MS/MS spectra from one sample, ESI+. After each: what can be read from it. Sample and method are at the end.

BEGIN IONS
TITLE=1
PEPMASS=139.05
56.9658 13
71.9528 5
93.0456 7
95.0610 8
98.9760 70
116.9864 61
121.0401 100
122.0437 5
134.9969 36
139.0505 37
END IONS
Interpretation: Low-mass fragments fit 95.0610 C5H7N2+. tR 581 s.

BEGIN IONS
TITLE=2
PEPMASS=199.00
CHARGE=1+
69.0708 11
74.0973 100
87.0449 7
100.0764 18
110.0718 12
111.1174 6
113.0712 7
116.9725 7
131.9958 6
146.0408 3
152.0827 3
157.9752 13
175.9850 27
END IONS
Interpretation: Reads as metal adduct ion. tR 587 s.

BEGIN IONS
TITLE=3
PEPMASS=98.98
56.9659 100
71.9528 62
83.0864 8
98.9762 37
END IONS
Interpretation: Reads as inorganic or metal-containing ion. tR 588 s.

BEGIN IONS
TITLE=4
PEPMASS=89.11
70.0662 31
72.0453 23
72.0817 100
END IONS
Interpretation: Low-mass fragments fit 72.0817 C4H10N+. tR 589 s.

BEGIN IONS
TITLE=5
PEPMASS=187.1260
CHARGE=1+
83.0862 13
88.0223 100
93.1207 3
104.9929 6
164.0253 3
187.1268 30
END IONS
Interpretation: Low-mass fragments fit 83.0862 C6H11+. tR 590 s.

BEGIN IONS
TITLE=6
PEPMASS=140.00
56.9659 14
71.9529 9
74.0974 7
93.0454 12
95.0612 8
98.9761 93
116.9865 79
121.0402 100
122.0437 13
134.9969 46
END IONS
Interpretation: Reads as inorganic or metal-containing ion. This scan alone may not settle the call. tR 591 s.

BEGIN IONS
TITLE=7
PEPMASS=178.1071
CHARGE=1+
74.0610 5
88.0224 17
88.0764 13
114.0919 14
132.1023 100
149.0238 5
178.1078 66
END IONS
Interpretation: Low-mass fragments fit 88.0764 C4H10NO+, 74.0610 C3H8NO+. tR 595 s.

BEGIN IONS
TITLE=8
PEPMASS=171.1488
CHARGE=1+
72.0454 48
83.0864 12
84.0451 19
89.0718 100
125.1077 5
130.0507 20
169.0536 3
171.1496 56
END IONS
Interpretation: Low-mass fragments fit 125.1077 C7H13N2+, 89.0718 C3H9N2O+, 84.0451 C4H6NO+, 83.0864 C6H11+, 72.0454 C3H6NO+. Commonly read as 84.0451 (glutamate or glutamine fragment), though other structures fit. tR 596 s.

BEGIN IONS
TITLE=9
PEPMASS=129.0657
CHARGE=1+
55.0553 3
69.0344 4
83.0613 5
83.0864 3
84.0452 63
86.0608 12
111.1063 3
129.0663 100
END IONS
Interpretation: Low-mass fragments fit 86.0608 C4H8NO+, 84.0452 C4H6NO+, 83.0613 C4H7N2+, 69.0344 C4H5O+. Commonly read as 84.0452 (glutamate or glutamine fragment), though other structures fit. tR 597 s.

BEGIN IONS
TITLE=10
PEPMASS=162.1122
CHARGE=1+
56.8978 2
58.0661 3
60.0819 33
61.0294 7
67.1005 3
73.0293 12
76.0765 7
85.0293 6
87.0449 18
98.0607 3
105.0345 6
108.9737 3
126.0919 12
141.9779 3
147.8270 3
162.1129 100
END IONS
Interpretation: Low-mass fragments fit 87.0449 C4H7O2+, 76.0765 C3H10NO+, 73.0293 C3H5O2+, 61.0294 C2H5O2+, 60.0819 C3H10N+, 58.0661 C3H8N+. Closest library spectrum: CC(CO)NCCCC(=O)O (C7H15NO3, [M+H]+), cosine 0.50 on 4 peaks; too weak to name it. tR 602 s.

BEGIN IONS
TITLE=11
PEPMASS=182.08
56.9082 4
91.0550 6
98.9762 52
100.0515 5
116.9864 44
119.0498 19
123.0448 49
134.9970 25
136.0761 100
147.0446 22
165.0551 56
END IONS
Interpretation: Low-mass fragments fit 91.0550 C7H7+. tR 603 s.

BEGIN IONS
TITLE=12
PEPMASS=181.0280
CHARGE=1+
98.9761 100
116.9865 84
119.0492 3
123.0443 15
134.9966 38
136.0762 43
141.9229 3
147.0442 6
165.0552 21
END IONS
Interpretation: Reads as calcium adduct ion (CaC6H9N2O2+). tR 604 s.

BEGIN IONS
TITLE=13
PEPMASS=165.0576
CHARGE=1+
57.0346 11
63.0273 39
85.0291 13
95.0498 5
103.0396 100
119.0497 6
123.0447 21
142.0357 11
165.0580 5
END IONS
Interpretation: Low-mass fragments fit 103.0396 C4H7O3+, 57.0346 C3H5O+. tR 604 s.

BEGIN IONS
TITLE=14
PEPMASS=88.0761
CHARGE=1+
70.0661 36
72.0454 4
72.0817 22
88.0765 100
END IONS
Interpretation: Low-mass fragments fit 72.0817 C4H10N+, 72.0454 C3H6NO+, 70.0661 C4H8N+. Commonly read as 70.0661 (proline immonium), though other structures fit. tR 607 s.

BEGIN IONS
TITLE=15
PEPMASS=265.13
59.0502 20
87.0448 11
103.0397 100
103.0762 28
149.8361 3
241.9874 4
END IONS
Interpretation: Low-mass fragments fit 103.0397 C4H7O3+, 87.0448 C4H7O2+, 59.0502 C3H7O+. tR 608 s.

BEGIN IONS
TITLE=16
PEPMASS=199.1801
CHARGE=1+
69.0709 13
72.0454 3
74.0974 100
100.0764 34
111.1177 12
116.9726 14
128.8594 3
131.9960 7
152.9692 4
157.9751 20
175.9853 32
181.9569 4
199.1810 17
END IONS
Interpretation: Low-mass fragments fit 111.1177 C8H15+, 74.0974 C4H12N+, 69.0709 C5H9+. tR 609 s.

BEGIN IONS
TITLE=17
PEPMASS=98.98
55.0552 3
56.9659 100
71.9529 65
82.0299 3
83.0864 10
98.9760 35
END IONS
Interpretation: Reads as inorganic or metal-containing ion. tR 609 s.

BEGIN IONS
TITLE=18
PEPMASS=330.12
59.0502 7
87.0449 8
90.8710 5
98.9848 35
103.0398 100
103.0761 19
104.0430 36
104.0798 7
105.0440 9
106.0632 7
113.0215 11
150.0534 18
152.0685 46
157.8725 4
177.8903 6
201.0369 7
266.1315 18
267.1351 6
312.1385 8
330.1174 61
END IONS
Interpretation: Low-mass fragments fit 103.0398 C4H7O3+, 87.0449 C4H7O2+, 59.0502 C3H7O+. tR 610 s.

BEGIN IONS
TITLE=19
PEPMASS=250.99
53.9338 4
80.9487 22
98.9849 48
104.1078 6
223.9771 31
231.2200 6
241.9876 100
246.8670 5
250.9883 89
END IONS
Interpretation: Reads as inorganic or metal-containing ion. tR 614 s.

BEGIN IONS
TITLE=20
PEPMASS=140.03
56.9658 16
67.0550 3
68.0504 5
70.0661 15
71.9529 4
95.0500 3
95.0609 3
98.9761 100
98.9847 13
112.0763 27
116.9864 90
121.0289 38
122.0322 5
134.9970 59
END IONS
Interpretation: Unknown. tR 614 s.

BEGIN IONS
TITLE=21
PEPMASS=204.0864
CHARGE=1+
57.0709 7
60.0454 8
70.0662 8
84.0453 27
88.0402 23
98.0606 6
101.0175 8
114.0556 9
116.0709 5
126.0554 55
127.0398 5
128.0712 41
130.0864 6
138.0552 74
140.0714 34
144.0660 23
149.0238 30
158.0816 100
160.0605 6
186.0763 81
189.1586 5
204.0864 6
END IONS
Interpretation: Low-mass fragments fit 144.0660 C6H10NO3+, 114.0556 C5H8NO2+, 88.0402 C3H6NO2+, 84.0453 C4H6NO+, 70.0662 C4H8N+, 60.0454 C2H6NO+, 57.0709 C4H9+. Commonly read as 84.0453 (glutamate or glutamine fragment), though other structures fit. tR 614 s.

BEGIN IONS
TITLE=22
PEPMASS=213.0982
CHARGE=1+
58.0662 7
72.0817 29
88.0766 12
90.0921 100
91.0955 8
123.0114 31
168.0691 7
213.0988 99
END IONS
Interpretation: Ion formula probably C7H18NO4S+. What was isolated is the M+1 isotope of that ion. tR 615 s.

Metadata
Organism or sample type: Geodermatophilaceae_bacterium
Acquired on: Q Exactive
Preparation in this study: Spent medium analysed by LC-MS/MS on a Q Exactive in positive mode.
Run details: material: spent medium; strain: URHA0031; treatment: bacterial isolate incubation in plant exudates; method: Q Exactive, positive mode, LC-MS/MS
Title: Avena isolates exudates uptake
Repository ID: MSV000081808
